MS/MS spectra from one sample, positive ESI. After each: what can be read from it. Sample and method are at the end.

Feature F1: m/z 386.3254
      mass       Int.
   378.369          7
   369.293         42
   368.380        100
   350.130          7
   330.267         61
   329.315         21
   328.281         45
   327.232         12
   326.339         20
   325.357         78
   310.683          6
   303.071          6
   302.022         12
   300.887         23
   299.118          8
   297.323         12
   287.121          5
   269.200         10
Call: Best ion formula, uncertain: C22H44NO4+. tR 10.0 min.

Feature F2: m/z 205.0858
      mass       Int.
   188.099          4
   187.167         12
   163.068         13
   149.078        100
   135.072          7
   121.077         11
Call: Best ion formula, uncertain: C12H13O3+. A better scan would help confirm this. Much of the strong signal is not assigned to this ion. tR 10.0 min.

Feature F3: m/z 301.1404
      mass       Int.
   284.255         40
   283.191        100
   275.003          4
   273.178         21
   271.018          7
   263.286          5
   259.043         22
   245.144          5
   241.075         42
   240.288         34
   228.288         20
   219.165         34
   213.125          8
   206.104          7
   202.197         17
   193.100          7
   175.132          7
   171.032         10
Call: Best ion formula, uncertain: C16H22NaO4+. A better scan would help confirm this. Much of the strong signal is not assigned to this ion. tR 10.1 min.

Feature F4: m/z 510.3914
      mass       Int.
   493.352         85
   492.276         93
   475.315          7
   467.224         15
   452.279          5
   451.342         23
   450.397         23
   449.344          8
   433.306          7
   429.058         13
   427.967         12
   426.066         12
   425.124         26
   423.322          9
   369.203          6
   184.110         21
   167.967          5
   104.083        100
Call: Assigned ions: 433.306 C23H46O5P+, 423.322 C22H48O5P+, 184.110 C6H19NO3P+. Best ion formula, uncertain: C26H57NO6P+. tR 10.2 min.

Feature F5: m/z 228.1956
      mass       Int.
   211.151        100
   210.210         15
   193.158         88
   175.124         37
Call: Composition C13H26NO2+; not identified further. A better scan would help confirm this. Much of the strong signal is not assigned to this ion. tR 10.4 min.

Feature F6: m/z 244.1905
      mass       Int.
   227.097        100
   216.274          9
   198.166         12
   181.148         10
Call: Composition C13H26NO3+; not identified further. A better scan would help confirm this. Much of the strong signal is not assigned to this ion. tR 10.4 min.

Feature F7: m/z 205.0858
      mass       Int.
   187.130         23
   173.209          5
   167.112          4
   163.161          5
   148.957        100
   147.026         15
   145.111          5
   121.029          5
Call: Best ion formula, uncertain: C12H13O3+. A better scan would help confirm this. Much of the strong signal is not assigned to this ion. tR 10.6 min.

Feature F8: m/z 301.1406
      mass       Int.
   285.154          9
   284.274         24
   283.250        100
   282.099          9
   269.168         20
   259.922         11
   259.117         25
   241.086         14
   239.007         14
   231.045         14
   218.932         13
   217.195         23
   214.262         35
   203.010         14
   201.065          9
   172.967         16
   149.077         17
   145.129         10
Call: Best ion formula, uncertain: C16H22NaO4+. A better scan would help confirm this. Much of the strong signal is not assigned to this ion. tR 10.7 min.

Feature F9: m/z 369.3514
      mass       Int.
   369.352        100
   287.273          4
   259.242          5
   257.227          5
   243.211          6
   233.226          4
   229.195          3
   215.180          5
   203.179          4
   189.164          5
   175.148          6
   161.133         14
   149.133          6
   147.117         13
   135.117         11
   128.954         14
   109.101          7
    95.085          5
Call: Tentatively Cholesterol, CC(C)CCCC(C)C1CCC2C3CC=C4CC(O)CCC4(C)C3CCC12C (C27H46O, [M+H-H2O]+). Confidence 0.61. tR 10.7 min.
Ranked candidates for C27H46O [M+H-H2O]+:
Cholesterol, CC(C)CCCC(C)C1CCC2C3CC=C4CC(O)CCC4(C)C3CCC12C (61%)
something else (39%)

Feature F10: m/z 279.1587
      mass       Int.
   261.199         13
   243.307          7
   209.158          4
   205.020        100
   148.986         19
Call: Composition C16H23O4+; not identified further. A better scan would help confirm this. Much of the strong signal is not assigned to this ion. tR 10.9 min.

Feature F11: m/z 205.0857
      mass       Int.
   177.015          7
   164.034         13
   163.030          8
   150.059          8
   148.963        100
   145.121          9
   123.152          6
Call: Best ion formula, uncertain: C12H13O3+. A better scan would help confirm this. Much of the strong signal is not assigned to this ion. tR 10.9 min.

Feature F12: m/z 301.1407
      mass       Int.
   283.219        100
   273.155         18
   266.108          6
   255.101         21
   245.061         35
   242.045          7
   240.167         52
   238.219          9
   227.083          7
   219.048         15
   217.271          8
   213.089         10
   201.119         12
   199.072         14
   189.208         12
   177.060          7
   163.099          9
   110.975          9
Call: Best ion formula, uncertain: C16H22NaO4+. A better scan would help confirm this. tR 11.1 min.

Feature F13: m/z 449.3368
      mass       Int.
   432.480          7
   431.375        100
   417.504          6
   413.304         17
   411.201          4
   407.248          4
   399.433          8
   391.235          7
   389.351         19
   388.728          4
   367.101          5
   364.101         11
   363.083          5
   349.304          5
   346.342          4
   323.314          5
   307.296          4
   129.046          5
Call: Best ion formula, uncertain: C26H45N2O4+. A better scan would help confirm this. Much of the strong signal is not assigned to this ion. tR 11.2 min.

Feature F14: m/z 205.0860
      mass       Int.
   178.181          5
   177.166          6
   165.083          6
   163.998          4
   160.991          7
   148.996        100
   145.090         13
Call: Best ion formula, uncertain: C12H13O3+. A better scan would help confirm this. Much of the strong signal is not assigned to this ion. tR 11.5 min.

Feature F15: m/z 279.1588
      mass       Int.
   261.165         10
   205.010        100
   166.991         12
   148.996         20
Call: Composition C16H23O4+; not identified further. A better scan would help confirm this. Much of the strong signal is not assigned to this ion. tR 11.5 min.

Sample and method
Organism or sample type: Homo sapiens
Instrument: LTQ Velos ETD
Study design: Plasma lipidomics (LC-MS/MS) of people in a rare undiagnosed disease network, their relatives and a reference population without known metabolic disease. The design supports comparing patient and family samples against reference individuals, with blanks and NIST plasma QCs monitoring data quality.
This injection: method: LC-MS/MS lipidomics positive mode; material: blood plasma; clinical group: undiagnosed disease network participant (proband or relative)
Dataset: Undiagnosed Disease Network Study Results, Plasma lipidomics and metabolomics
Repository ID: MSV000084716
